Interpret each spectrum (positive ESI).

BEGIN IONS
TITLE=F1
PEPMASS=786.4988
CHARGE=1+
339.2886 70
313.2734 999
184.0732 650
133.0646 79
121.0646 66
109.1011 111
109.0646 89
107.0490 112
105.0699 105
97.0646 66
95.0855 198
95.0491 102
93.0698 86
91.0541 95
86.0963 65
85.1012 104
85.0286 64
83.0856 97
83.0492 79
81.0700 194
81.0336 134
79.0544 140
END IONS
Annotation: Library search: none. Formula: undetermined. By mass alone: 109.1011 C8H13+, 105.0699 C8H9+, 95.0855 C7H11+, 93.0698 C7H9+, 91.0541 C7H7+, 86.0963 C5H12N+, 85.1012 C6H13+, 85.0286 C4H5O2+, 83.0856 C6H11+, 81.0700 C6H9+, 79.0544 C6H7+. RT 7.5 min.

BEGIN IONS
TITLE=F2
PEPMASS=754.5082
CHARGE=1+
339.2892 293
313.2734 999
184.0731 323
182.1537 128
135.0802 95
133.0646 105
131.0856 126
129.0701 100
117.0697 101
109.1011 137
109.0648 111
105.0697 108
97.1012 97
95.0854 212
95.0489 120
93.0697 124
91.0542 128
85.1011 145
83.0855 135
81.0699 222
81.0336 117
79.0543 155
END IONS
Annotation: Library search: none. Formula: undetermined. By mass alone: 131.0856 C10H11+, 129.0701 C10H9+, 117.0697 C9H9+, 109.1011 C8H13+, 105.0697 C8H9+, 97.1012 C7H13+, 95.0854 C7H11+, 93.0697 C7H9+, 91.0542 C7H7+, 85.1011 C6H13+, 83.0855 C6H11+, 81.0699 C6H9+, 79.0543 C6H7+. RT 7.5 min.

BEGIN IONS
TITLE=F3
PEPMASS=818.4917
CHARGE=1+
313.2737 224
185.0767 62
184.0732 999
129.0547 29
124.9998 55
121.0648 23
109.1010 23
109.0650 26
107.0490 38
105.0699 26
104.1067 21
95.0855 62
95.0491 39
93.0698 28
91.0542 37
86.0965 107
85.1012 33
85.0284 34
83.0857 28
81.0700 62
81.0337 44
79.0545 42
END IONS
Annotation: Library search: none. Formula: undetermined. By mass alone: 95.0855 C7H11+, 86.0965 C5H12N+, 81.0700 C6H9+. RT 7.5 min.

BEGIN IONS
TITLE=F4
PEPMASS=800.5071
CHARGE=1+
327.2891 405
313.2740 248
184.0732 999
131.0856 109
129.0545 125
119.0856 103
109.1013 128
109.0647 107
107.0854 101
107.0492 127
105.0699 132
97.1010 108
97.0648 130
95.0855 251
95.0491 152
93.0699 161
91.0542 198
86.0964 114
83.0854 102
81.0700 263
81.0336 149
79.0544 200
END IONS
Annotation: Probably PS 36:4;O, C42H74NO11P, as [M+H]+. RT 7.5 min.
Peak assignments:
- 327.2891 C20H39O3+
- 313.2740 C19H37O3+
- 131.0856 C10H11+
- 129.0545 C6H9O3+
- 119.0856 C9H11+
- 109.1013 C8H13+
- 109.0647 C7H9O+
- 107.0854 C8H11+
- 107.0492 C7H7O+
- 105.0699 C8H9+
- 97.1010 C7H13+
- 97.0648 C6H9O+
- 95.0855 C7H11+
- 95.0491 C6H7O+
- 93.0699 C7H9+
- 91.0542 C7H7+
- 86.0964 C5H12N+
- 83.0854 C6H11+
- 81.0700 C6H9+
- 81.0336 C5H5O+
- 79.0544 C6H7+

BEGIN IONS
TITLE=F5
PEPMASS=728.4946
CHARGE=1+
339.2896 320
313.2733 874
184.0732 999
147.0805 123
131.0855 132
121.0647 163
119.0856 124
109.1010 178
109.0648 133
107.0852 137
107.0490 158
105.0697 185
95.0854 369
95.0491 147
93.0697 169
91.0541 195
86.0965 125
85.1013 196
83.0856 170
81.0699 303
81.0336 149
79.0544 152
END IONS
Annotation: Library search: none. Formula: undetermined. By mass alone: 131.0855 C10H11+, 119.0856 C9H11+, 109.1010 C8H13+, 107.0852 C8H11+, 105.0697 C8H9+, 95.0854 C7H11+, 93.0697 C7H9+, 91.0541 C7H7+, 86.0965 C5H12N+, 85.1013 C6H13+, 83.0856 C6H11+, 81.0699 C6H9+, 79.0544 C6H7+. Possible markers: 91.0541 (benzyl or tropylium). RT 7.5 min.

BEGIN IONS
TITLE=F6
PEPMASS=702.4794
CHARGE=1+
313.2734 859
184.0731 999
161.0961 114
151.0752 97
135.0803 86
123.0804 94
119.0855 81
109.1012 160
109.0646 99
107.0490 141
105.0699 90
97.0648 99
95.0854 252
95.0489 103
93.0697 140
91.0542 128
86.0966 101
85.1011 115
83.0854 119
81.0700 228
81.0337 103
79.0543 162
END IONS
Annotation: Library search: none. Formula: undetermined. By mass alone: 119.0855 C9H11+, 109.1012 C8H13+, 105.0699 C8H9+, 95.0854 C7H11+, 93.0697 C7H9+, 91.0542 C7H7+, 86.0966 C5H12N+, 85.1011 C6H13+, 83.0854 C6H11+, 81.0700 C6H9+, 81.0337 C5H5O+, 79.0543 C6H7+. RT 7.5 min.

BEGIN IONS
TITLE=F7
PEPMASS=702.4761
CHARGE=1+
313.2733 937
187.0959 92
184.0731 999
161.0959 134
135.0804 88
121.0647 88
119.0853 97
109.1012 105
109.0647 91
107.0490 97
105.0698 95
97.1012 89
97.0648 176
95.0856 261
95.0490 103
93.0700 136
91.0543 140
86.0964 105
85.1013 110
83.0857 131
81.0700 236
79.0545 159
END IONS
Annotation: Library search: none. Formula: undetermined. By mass alone: 119.0853 C9H11+, 109.1012 C8H13+, 105.0698 C8H9+, 97.1012 C7H13+, 95.0856 C7H11+, 93.0700 C7H9+, 91.0543 C7H7+, 86.0964 C5H12N+, 85.1013 C6H13+, 83.0857 C6H11+, 81.0700 C6H9+, 79.0545 C6H7+. RT 7.5 min.

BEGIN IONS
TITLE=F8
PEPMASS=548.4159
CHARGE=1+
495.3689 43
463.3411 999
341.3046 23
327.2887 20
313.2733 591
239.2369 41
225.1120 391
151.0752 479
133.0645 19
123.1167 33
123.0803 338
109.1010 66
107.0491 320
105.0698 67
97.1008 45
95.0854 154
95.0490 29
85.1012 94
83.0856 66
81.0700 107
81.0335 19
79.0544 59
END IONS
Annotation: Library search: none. Tentative formulas, best first: C29H58NO8+ (100% of fragment height). By mass alone: 109.1010 C8H13+, 105.0698 C8H9+, 95.0854 C7H11+, 85.1012 C6H13+, 83.0856 C6H11+, 81.0700 C6H9+, 79.0544 C6H7+. RT 7.5 min.

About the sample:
Organism or sample type: Tunicata
Instrument: 6545 Q-TOF LC/MS
Preparation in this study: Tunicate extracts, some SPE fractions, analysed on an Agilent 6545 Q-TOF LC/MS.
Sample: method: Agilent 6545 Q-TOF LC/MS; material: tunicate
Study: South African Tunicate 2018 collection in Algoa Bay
